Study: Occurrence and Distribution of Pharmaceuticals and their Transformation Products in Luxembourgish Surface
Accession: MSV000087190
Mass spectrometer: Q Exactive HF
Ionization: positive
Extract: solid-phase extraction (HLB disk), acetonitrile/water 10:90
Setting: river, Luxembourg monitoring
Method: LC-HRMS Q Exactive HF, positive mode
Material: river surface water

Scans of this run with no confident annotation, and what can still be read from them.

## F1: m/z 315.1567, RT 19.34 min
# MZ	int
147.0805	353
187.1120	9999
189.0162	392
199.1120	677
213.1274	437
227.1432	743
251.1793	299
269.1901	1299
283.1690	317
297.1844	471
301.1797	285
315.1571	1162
C17H24NaO4+; most likely C17H24O4 as [M+Na]+. No structure assigned. This scan alone may not settle the call.
Peaks: 315.1571: C17H24NaO4+ precursor; 227.1432: C16H19O+ (CH5NaO3 lost); 213.1274: C15H17O+; 199.1120: C14H15O+; 187.1120: C13H15O+

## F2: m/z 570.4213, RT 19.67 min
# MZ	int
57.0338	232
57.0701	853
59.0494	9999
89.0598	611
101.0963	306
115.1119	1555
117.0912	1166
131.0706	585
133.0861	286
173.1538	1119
Best ion formula, uncertain: C28H60NO10+. This spectrum alone may not be enough to confirm it.
Peaks: 173.1538: C10H21O2+; 131.0706: C6H11O3+; 117.0912: C6H13O2+; 115.1119: C7H15O+; 89.0598: C4H9O2+; 59.0494: C3H7O+; 57.0701: C4H9+
Ranked candidates for C28H56O10 [M+NH4]+: 0.33 CCCCCCCCCCOCCOCCOCCOCCOCCOCCOCCOCCOC(C)=O; 0.67 not listed

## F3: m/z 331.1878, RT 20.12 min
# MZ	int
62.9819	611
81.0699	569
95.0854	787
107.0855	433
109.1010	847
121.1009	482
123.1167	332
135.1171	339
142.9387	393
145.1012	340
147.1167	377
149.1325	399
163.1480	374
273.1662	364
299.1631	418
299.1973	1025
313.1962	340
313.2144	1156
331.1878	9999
Best ion formula, uncertain: C18H28NaO4+.
Peaks: 331.1878: C18H28NaO4+ precursor; 299.1631: C17H24NaO3+ (CH4O lost); 163.1480: C12H19+; 149.1325: C11H17+; 147.1167: C11H15+; 145.1012: C11H13+; 135.1171: C10H15+; 123.1167: C9H15+; 121.1009: C9H13+; 109.1010: C8H13+; 107.0855: C8H11+; 95.0854: C7H11+; 81.0699: C6H9+
